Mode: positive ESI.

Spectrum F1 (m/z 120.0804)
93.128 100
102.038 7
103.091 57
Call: Ion formula probably C8H10N+. A better scan would help confirm this. Some main peaks are unassigned, so the spectrum may be mixed. Eluted at 8.0 min.

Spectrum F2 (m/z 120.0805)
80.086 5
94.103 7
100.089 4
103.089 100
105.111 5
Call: Ion formula probably C8H10N+. A better scan would help confirm this. Some main peaks are unassigned, so the spectrum may be mixed. Eluted at 8.1 min.

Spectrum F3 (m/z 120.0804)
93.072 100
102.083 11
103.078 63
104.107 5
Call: Ion formula probably C8H10N+. A better scan would help confirm this. Some main peaks are unassigned, so the spectrum may be mixed. Eluted at 8.1 min.

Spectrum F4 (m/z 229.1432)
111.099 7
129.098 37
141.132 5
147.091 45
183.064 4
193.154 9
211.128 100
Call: Ion formula probably C12H21O4+. A better scan would help confirm this. Some main peaks are unassigned, so the spectrum may be mixed. Eluted at 8.1 min.

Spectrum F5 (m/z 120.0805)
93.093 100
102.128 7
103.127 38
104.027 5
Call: Ion formula probably C8H10N+. A better scan would help confirm this. Some main peaks are unassigned, so the spectrum may be mixed. Eluted at 8.1 min.

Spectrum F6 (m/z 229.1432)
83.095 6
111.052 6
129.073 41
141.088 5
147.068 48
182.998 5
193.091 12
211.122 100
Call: Composition C12H21O4+; not identified further. A better scan would help confirm this. Some main peaks are unassigned, so the spectrum may be mixed. Eluted at 8.1 min.

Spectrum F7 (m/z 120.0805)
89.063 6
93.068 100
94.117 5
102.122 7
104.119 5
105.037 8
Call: Ion formula probably C8H10N+. A better scan would help confirm this. Some main peaks are unassigned, so the spectrum may be mixed. Eluted at 8.1 min.

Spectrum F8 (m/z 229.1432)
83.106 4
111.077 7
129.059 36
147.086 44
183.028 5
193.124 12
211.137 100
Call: Composition C12H21O4+; not identified further. A better scan would help confirm this. Some main peaks are unassigned, so the spectrum may be mixed. Eluted at 8.1 min.

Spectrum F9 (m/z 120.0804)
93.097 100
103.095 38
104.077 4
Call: Ion formula probably C8H10N+. A better scan would help confirm this. Some main peaks are unassigned, so the spectrum may be mixed. Eluted at 8.1 min.

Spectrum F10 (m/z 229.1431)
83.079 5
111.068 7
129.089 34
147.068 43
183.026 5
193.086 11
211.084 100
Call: Composition C12H21O4+; not identified further. A better scan would help confirm this. Some main peaks are unassigned, so the spectrum may be mixed. Eluted at 8.1 min.

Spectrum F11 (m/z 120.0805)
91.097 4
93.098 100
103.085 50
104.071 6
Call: Ion formula probably C8H10N+. A better scan would help confirm this. Some main peaks are unassigned, so the spectrum may be mixed. Eluted at 8.2 min.

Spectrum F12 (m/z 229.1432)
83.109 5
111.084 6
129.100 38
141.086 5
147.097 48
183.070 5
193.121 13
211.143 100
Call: Ion formula probably C12H21O4+. A better scan would help confirm this. Some main peaks are unassigned, so the spectrum may be mixed. Eluted at 8.2 min.

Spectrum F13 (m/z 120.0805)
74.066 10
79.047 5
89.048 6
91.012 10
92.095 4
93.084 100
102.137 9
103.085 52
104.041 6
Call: Ion formula probably C8H10N+. A better scan would help confirm this. Some main peaks are unassigned, so the spectrum may be mixed. Eluted at 8.2 min.

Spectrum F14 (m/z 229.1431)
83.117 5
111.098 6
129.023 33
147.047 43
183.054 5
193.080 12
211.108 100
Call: Ion formula probably C12H21O4+. A better scan would help confirm this. Some main peaks are unassigned, so the spectrum may be mixed. Eluted at 8.2 min.

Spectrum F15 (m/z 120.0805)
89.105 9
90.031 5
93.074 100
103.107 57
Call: Ion formula probably C8H10N+. A better scan would help confirm this. Some main peaks are unassigned, so the spectrum may be mixed. Eluted at 8.2 min.

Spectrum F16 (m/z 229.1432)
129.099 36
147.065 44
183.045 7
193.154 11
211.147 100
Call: Composition C12H21O4+; not identified further. A better scan would help confirm this. Some main peaks are unassigned, so the spectrum may be mixed. Eluted at 8.2 min.

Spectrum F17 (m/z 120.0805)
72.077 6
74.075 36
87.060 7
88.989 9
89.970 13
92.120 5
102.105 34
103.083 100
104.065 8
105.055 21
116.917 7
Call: Ion formula probably C8H10N+. A better scan would help confirm this. Some main peaks are unassigned, so the spectrum may be mixed. Eluted at 8.2 min.

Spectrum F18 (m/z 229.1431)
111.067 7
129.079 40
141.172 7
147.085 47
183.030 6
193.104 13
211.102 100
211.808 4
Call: Ion formula probably C12H21O4+. A better scan would help confirm this. Some main peaks are unassigned, so the spectrum may be mixed. Eluted at 8.2 min.

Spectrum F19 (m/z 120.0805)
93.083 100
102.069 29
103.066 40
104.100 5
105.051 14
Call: Ion formula probably C8H10N+. A better scan would help confirm this. Some main peaks are unassigned, so the spectrum may be mixed. Eluted at 8.2 min.

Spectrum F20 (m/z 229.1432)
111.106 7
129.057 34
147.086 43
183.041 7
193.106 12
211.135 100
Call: Ion formula probably C12H21O4+. A better scan would help confirm this. Eluted at 8.2 min.
Peaks:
- 211.135 = C12H19O3+

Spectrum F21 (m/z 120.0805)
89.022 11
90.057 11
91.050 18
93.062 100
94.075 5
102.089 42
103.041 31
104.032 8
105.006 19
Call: Ion formula probably C8H10N+. A better scan would help confirm this. Some main peaks are unassigned, so the spectrum may be mixed. Eluted at 8.2 min.

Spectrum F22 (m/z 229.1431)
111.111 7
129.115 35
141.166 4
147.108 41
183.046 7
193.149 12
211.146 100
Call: Composition C12H21O4+; not identified further. A better scan would help confirm this. Some main peaks are unassigned, so the spectrum may be mixed. Eluted at 8.3 min.

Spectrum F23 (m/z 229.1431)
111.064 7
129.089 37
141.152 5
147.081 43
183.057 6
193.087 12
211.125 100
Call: Ion formula probably C12H21O4+. A better scan would help confirm this. Some main peaks are unassigned, so the spectrum may be mixed. Eluted at 8.3 min.

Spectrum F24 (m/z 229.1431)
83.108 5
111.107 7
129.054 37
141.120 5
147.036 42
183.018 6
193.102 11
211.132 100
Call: Likely formula C12H20O4 ([M+H]+, ion C12H21O4+). A better scan would help confirm this. Eluted at 8.3 min.
Peaks:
- 211.132 = C12H19O3+
- 129.054 = C6H9O3+

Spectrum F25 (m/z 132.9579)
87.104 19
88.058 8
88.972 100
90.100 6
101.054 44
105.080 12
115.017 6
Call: Reads as inorganic or metal-containing ion. A better scan would help confirm this. Eluted at 8.3 min.

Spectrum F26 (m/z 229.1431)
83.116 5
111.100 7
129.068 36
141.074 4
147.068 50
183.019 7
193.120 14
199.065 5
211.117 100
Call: Ion formula probably C12H21O4+. A better scan would help confirm this. Some main peaks are unassigned, so the spectrum may be mixed. Eluted at 8.3 min.

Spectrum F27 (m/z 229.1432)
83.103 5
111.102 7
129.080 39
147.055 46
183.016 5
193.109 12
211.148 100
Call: Ion formula probably C12H21O4+. A better scan would help confirm this. Some main peaks are unassigned, so the spectrum may be mixed. Eluted at 8.3 min.

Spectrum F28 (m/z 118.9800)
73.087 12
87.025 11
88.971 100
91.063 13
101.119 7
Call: Reads as inorganic or metal-containing ion. Eluted at 8.3 min.

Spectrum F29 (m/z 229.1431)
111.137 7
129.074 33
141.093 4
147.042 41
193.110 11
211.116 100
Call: Ion formula probably C12H21O4+. A better scan would help confirm this. Some main peaks are unassigned, so the spectrum may be mixed. Eluted at 8.3 min.

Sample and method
Source: Homo sapiens
Instrument: LTQ Orbitrap Velos (Thermo Scientific)
Run details: material: maternal plasma
Dataset: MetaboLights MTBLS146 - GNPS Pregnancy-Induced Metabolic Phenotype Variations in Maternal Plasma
